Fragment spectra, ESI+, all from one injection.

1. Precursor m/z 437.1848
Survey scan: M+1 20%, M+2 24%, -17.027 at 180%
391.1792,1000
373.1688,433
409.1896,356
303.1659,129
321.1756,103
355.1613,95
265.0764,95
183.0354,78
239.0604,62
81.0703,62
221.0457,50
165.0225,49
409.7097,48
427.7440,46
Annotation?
Neutral losses: CO to 409.1896, CH2O2 to 391.1792, CH2O2 + H2O to 373.1688. Low-mass fragments fit 81.0703 C6H9+. Retention time: 733 s. Energy setting: 32.

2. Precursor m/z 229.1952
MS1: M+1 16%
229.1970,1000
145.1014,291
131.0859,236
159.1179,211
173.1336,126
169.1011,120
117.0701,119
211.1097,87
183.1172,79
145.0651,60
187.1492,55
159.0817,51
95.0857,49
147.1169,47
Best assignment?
Neutral losses: C3H6 to 187.1492, C4H8 to 173.1336. Low-mass fragments fit 147.1169 C11H15+, 145.1014 C11H13+, 131.0859 C10H11+, 117.0701 C9H9+, 95.0857 C7H11+. Retention time: 733 s. Energy setting: 32.

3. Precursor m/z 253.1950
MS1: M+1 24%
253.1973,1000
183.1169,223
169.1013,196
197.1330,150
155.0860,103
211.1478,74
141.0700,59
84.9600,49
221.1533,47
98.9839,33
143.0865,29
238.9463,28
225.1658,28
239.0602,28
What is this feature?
Tentative formulas, best first: C19H25+ (score 0.88, explains 54%). If C19H25+: assigned ions: 211.1478 C16H19+, 197.1330 C15H17+, 183.1169 C14H15+, 169.1013 C13H13+, 155.0860 C12H11+, 143.0865 C11H11+, 141.0700 C11H9+. Neutral losses: C3H6 to 211.1478, C4H8 to 197.1330. Retention time: 734 s. Energy setting: 32.

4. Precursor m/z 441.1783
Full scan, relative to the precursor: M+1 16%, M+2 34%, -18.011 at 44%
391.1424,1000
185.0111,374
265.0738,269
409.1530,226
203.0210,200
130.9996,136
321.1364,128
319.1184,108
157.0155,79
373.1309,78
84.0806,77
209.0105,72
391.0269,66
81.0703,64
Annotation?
Tentative formulas, best first: C21H30ClN2O6+ (score 0.31, explains 81%). Neutral losses: CH4O to 409.1530. Low-mass fragments fit 84.0806 C5H10N+, 81.0703 C6H9+. Retention time: 734 s. Energy setting: 32.

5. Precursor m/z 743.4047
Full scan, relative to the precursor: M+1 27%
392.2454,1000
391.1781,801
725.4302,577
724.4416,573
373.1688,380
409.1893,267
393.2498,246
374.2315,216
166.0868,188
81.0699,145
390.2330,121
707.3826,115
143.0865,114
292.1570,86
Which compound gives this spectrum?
Neutral losses: 2 H2O to 707.3826. Low-mass fragments fit 166.0868 C9H12NO2+, 81.0699 C6H9+. Retention time: 734 s. Energy setting: 32.

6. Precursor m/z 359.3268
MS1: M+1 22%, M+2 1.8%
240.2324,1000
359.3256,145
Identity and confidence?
[M]+ of C20H43N2O3; probably CCCCCCCCCCCC(=O)NCCC[N+](C)(C)CC(O)CO or a near isomer. Likely class: Fatty Acyls. Estimated probability 0.73. Retention time: 735 s. Energy setting: 32.
Annotated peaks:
  240.2324 C15H30NO+
  359.3256 C20H43N2O3+ precursor
Ranked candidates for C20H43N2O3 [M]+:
  CCCCCCCCCCCC(=O)NCCC[N+](C)(C)CC(O)CO, p=73%
  something else, p=27%

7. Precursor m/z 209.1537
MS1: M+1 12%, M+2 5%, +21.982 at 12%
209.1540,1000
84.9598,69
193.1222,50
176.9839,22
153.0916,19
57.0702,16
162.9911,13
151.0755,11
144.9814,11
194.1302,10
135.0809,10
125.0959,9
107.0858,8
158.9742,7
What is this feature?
Likely formula C13H20O2 ([M+H]+, ion C13H21O2+). Estimated probability 0.77. Retention time: 735 s. Energy setting: 32.
Annotated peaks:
  57.0702 C4H9+
  107.0858 C8H11+
  125.0959 C8H13O+ (loss of C5H8O)
  135.0809 C9H11O+ (loss of C4H10O)
  151.0755 C9H11O2+ (loss of C4H10)
  153.0916 C9H13O2+ (loss of C4H8)
  193.1222 C12H17O2+ (loss of CH4)
  194.1302 C12H18O2+•
  209.1540 C13H21O2+ precursor

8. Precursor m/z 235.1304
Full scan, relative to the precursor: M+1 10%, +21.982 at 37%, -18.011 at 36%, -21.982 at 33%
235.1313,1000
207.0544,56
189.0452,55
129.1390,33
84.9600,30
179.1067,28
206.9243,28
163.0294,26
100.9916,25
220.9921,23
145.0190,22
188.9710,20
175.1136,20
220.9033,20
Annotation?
The ion is C12H20NaO3+. This ion alone may not settle the call. Retention time: 735 s. Energy setting: 32.

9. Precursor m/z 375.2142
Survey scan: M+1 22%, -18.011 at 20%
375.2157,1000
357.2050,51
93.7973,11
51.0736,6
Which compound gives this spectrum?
Likely formula C20H32O5 ([M+Na]+, ion C20H32NaO5+). A better scan would help confirm this. Estimated probability 0.73. Retention time: 736 s. Energy setting: 32.
Annotated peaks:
  357.2050 C20H30NaO4+ (loss of H2O)
  375.2157 C20H32NaO5+ precursor
Ranked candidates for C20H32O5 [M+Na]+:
  Prostaglandin E2, CCCCCC(O)C=CC1C(O)CC(=O)C1CC=CCCCC(=O)O, p=37%
  PGI2, CCCCCC(O)C=CC1C(O)CC2OC(=CCCCC(=O)O)CC21, p=16%
  PGD2 (LMFA03010004), CCCCCC(O)C=CC1C(=O)CC(O)C1CC=CCCCC(=O)O, p=7%
  CCCCCC1C(=O)CC(O)C1C=CC(O)CC=CCCCC(=O)O, p=4%
  something else, p=36%

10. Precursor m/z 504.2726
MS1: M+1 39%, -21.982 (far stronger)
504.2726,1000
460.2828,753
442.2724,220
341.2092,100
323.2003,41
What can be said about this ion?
Likely formula C29H39NO5 ([M+Na]+, ion C29H39NNaO5+). Estimated probability 0.78. Retention time: 736 s. Energy setting: 32.
Annotated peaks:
  323.2003 C22H27O2+
  341.2092 C20H30NaO3+
  442.2724 C28H37NNaO2+ (loss of CH2O3)
  460.2828 C28H39NNaO3+ (loss of CO2)
  504.2726 C29H39NNaO5+ precursor

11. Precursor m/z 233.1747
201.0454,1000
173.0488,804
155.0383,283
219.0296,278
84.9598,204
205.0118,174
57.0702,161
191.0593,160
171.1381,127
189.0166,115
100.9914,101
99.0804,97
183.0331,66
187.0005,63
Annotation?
Ion formula probably C12H25O4+. The call may need more than this one scan. Much of the strong signal is not assigned to this ion. The spectrum may be mixed. Retention time: 738 s. Energy setting: 32.

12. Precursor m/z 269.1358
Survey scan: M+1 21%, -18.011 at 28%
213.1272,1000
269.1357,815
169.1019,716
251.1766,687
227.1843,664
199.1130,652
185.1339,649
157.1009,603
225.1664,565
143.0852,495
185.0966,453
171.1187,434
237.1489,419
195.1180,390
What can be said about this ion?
Ion formula probably C12H22NaO5+. The call may need more than this one scan. Retention time: 738 s. Energy setting: 32.

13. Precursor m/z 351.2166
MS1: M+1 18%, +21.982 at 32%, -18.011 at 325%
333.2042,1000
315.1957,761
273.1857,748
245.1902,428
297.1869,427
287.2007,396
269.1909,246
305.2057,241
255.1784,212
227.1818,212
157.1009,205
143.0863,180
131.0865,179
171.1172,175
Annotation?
Likely formula C20H30O5 ([M+H]+, ion C20H31O5+). Estimated probability 0.96. Retention time: 739 s. Energy setting: 32.
Annotated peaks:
  131.0865 C10H11+
  143.0863 C11H11+
  157.1009 C12H13+
  171.1172 C13H15+
  245.1902 C17H25O+
  269.1909 C19H25O+ (loss of CH6O4)
  273.1857 C18H25O2+ (loss of C2H6O3)
  287.2007 C19H27O2+ (loss of CH2O2 + H2O)
  315.1957 C20H27O3+ (loss of 2 H2O)

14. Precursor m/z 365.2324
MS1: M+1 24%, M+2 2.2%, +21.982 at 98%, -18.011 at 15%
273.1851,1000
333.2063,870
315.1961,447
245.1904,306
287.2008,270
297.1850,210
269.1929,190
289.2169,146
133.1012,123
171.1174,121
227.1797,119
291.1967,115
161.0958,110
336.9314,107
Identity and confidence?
Likely formula C21H32O5 ([M+H]+, ion C21H33O5+). Estimated probability 0.82. Retention time: 739 s. Energy setting: 32.
Annotated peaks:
  133.1012 C10H13+
  161.0958 C11H13O+
  171.1174 C13H15+
  227.1797 C17H23+
  245.1904 C17H25O+
  273.1851 C18H25O2+ (loss of C3H8O3)
  287.2008 C19H27O2+ (loss of C2H6O3)
  289.2169 C19H29O2+ (loss of C2H4O3)
  291.1967 C18H27O3+ (loss of C3H6O2)
  297.1850 C20H25O2+ (loss of CH8O3)
  315.1961 C20H27O3+ (loss of CH6O2)
  333.2063 C20H29O4+ (loss of CH4O)

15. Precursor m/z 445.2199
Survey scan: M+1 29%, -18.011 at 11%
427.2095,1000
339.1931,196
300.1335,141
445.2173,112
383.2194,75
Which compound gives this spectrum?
Ion formula probably C23H34NaO7+. Estimated probability 0.65. Retention time: 739 s. Energy setting: 32.
Annotated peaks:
  300.1335 C16H21NaO4+•
  339.1931 C20H28NaO3+
  383.2194 C22H32NaO4+ (loss of CH2O3)
  427.2095 C23H32NaO6+ (loss of H2O)
  445.2173 C23H34NaO7+ precursor

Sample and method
Organism or sample type: Homo sapiens
MS platform: Thermo Q Exactive HF-X Orbitrap
Material: seminal plasma
Birth outcome: Not-live birth
Clinical group: low semen quality
Sample metadata: seminal quality: LSQ
Title: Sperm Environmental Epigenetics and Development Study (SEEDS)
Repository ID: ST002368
